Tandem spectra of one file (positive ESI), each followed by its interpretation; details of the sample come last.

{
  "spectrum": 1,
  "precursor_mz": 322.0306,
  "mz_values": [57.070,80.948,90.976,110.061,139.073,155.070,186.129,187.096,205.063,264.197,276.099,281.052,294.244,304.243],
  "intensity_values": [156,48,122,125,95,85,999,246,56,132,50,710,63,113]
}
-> Low-mass fragments fit 110.061 C6H8NO+, 57.070 C4H9+. Formula: undetermined. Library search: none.

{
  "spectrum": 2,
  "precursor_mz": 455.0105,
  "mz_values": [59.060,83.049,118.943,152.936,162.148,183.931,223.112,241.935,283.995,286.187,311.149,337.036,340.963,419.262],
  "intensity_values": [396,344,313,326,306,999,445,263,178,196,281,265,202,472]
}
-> Low-mass fragments fit 162.148 C8H20NO2+, 59.060 C2H7N2+. Formula: undetermined. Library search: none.

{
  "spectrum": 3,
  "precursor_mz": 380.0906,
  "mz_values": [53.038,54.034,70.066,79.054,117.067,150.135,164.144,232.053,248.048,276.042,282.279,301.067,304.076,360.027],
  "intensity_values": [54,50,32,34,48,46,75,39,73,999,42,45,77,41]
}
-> Likely formula C18H18ClNO6 ([M+H]+, ion C18H19ClNO6+). Confidence 0.82.
Chance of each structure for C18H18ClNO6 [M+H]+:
CC1CC2OC2C=CC=CC(=NO)Cc2c(Cl)c(O)cc(O)c2C(=O)O1, p=0.11
CCOC(=O)c1c(-c2cc(O)ccc2Cl)cc(C)nc1COCC(=O)O (in silico), p=0.05
CCOC(=O)c1c(-c2cccc(O)c2Cl)cc(C)nc1COCC(=O)O (in silico), p=0.05
other, p=0.79
Annotated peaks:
276.042 C14H11ClNO3+
54.034 C3H4N+
53.038 C4H5+

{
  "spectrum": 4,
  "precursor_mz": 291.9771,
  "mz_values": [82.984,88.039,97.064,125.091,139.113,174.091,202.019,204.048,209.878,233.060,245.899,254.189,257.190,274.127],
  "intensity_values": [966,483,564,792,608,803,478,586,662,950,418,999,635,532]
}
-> Low-mass fragments fit 88.039 C3H6NO2+. Formula: undetermined. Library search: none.

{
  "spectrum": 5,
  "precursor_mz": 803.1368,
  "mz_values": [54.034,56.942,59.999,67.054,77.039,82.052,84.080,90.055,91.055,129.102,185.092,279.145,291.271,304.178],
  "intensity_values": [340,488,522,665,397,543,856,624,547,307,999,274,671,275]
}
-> Low-mass fragments fit 129.102 C6H13N2O+, 91.055 C7H7+, 90.055 C3H8NO2+, 84.080 C5H10N+, 77.039 C6H5+, 67.054 C5H7+, 54.034 C3H4N+. Commonly read as 91.055 (benzyl or tropylium), 84.080 (lysine or pipecolate immonium), though other structures fit. Formula: undetermined. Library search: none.

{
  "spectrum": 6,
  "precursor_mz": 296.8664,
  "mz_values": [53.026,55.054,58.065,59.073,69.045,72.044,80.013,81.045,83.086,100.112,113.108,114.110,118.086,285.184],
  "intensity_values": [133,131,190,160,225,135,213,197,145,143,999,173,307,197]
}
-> Low-mass fragments fit 83.086 C6H11+, 81.045 C4H5N2+, 80.013 C4H2NO+, 72.044 C3H6NO+, 69.045 C3H5N2+, 58.065 C3H8N+, 55.054 C4H7+. Formula: undetermined. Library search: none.

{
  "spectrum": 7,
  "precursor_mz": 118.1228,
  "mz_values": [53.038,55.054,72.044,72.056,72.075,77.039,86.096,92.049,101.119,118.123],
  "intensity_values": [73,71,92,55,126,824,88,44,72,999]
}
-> Tentative composition C6H16NO+.

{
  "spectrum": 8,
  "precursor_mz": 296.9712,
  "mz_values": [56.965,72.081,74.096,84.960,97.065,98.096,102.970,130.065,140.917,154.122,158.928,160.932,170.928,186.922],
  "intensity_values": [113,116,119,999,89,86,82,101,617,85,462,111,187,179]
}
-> Low-mass fragments fit 74.096 C4H12N+, 72.081 C4H10N+. Formula: undetermined. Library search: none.

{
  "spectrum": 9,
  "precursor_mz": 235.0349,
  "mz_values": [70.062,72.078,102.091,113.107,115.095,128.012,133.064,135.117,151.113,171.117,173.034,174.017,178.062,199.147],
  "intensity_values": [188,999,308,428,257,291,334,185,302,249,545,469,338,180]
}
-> Formula: undetermined. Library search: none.

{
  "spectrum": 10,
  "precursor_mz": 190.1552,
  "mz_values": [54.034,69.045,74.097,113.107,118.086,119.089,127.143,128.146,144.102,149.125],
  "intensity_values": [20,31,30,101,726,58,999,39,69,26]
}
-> Low-mass fragments fit 144.102 C7H14NO2+, 118.086 C5H12NO2+, 113.107 C6H13N2+. Formula: undetermined. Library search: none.

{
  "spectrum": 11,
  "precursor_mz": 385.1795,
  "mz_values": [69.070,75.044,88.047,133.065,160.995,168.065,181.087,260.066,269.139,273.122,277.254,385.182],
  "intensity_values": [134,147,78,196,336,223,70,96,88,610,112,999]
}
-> Low-mass fragments fit 75.044 C3H7O2+, 69.070 C5H9+. Formula: undetermined. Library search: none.

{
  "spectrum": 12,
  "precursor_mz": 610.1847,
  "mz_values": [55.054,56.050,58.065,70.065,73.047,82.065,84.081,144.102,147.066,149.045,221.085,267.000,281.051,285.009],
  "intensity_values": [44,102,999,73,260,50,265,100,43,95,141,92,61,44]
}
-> Low-mass fragments fit 144.102 C7H14NO2+, 84.081 C5H10N+, 82.065 C5H8N+, 70.065 C4H8N+, 58.065 C3H8N+, 56.050 C3H6N+. Commonly read as 84.081 (lysine or pipecolate immonium), though other structures fit. Formula: undetermined. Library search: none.

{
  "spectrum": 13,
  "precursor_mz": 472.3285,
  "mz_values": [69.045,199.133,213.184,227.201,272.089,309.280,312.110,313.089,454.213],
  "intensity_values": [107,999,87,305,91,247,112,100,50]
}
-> Low-mass fragments fit 69.045 C3H5N2+. Formula candidates: C25H46NO7+ 0.28. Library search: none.

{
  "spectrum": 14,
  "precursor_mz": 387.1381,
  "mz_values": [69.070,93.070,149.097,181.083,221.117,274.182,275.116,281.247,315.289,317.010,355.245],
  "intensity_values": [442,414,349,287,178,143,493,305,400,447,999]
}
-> Low-mass fragments fit 93.070 C7H9+, 69.070 C5H9+. Formula: undetermined. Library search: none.

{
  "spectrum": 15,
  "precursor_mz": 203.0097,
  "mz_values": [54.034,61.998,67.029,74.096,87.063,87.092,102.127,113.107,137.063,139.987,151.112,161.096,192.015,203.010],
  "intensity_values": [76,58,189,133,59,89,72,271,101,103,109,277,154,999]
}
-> Formula: undetermined. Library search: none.

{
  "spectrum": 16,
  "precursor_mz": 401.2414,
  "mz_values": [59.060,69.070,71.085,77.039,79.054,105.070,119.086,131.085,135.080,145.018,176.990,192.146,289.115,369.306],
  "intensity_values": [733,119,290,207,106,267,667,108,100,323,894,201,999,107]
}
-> Low-mass fragments fit 131.085 C10H11+, 119.086 C9H11+, 105.070 C8H9+, 79.054 C6H7+, 77.039 C6H5+, 71.085 C5H11+, 69.070 C5H9+, 59.060 C2H7N2+. Formula: undetermined. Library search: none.

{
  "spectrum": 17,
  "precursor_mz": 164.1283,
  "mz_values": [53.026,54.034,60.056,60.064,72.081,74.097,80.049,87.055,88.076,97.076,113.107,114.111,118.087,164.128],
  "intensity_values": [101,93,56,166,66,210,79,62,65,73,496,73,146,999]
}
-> Tentative composition C7H18NO3+. This spectrum alone may not be enough to confirm it.

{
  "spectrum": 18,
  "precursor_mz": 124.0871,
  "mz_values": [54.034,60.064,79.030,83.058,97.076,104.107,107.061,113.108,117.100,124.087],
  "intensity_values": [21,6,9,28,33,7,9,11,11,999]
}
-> The ion is C6H10N3+.

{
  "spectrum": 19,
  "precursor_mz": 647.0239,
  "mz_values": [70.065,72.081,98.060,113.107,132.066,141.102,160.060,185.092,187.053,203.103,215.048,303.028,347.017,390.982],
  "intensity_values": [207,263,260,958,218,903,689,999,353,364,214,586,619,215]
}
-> Low-mass fragments fit 160.060 C6H10NO4+, 141.102 C7H13N2O+, 132.066 C5H10NO3+, 113.107 C6H13N2+, 98.060 C5H8NO+, 72.081 C4H10N+, 70.065 C4H8N+. Commonly read as 70.065 (proline immonium), though other structures fit. Formula: undetermined. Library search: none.

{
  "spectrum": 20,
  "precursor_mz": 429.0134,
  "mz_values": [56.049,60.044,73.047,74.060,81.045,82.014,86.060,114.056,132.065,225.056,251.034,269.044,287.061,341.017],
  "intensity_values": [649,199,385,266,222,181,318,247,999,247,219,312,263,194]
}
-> Low-mass fragments fit 132.065 C5H10NO3+, 86.060 C4H8NO+, 81.045 C4H5N2+, 74.060 C3H8NO+, 60.044 C2H6NO+, 56.049 C3H6N+. Formula: undetermined. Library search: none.

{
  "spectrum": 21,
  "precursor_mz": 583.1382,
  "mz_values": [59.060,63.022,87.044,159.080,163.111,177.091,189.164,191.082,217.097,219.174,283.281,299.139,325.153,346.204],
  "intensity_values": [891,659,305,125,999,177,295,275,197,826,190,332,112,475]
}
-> Low-mass fragments fit 87.044 C4H7O2+, 63.022 C5H3+, 59.060 C2H7N2+. Formula: undetermined. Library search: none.

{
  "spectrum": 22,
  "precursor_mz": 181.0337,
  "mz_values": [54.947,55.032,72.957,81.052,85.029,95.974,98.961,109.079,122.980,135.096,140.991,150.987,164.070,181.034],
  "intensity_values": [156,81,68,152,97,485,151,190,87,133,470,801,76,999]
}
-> Formula: undetermined. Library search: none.

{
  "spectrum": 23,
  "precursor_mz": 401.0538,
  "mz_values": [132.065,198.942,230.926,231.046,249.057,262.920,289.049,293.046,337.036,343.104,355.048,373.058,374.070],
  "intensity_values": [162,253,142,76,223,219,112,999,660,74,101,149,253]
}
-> Losses from the precursor: CO to 373.058, CH2O2 to 355.048, CH2O2 + H2O to 337.036. Low-mass fragments fit 132.065 C5H10NO3+. Formula: undetermined. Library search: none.

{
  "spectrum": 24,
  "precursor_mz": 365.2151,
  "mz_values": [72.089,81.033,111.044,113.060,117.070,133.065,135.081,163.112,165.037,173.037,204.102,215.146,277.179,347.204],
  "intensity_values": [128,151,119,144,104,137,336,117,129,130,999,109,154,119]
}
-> Losses from the precursor: H2O to 347.204. Low-mass fragments fit 163.112 C11H15O+, 135.081 C9H11O+, 117.070 C9H9+, 113.060 C6H9O2+. Formula: undetermined. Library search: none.

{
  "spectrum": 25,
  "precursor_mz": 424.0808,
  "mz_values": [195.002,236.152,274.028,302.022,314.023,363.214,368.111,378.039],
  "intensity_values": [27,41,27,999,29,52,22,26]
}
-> Formula candidates: C17H18N3O8S+ 0.17. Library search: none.

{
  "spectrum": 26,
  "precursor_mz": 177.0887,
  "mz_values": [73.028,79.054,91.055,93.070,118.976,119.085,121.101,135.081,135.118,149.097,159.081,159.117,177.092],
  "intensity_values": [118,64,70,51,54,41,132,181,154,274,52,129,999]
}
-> Low-mass fragments fit 121.101 C9H13+, 93.070 C7H9+, 79.054 C6H7+, 73.028 C3H5O2+. Formula: undetermined. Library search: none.

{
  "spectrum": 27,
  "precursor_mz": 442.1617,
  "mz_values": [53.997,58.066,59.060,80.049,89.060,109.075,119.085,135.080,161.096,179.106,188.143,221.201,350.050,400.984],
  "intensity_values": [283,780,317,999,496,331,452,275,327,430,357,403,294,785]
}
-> Low-mass fragments fit 135.080 C9H11O+, 119.085 C9H11+, 89.060 C4H9O2+, 80.049 C5H6N+, 59.060 C2H7N2+, 58.066 C3H8N+. Commonly read as 89.060 (polyethylene glycol unit), though other structures fit. Formula: undetermined. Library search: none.

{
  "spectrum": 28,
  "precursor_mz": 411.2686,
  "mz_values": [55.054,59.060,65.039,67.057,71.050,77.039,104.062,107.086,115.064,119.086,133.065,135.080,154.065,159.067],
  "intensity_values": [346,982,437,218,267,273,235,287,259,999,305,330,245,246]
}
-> Low-mass fragments fit 135.080 C9H11O+, 119.086 C9H11+, 107.086 C8H11+, 77.039 C6H5+, 71.050 C4H7O+, 65.039 C5H5+, 59.060 C2H7N2+, 55.054 C4H7+. Formula candidates: C22H39N2O3S+ 0.48. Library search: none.

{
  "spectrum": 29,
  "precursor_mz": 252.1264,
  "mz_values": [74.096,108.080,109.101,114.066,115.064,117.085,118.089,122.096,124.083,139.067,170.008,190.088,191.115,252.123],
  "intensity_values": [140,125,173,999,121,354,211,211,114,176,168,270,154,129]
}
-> Low-mass fragments fit 122.096 C8H12N+, 109.101 C8H13+, 74.096 C4H12N+. Formula: undetermined. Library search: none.
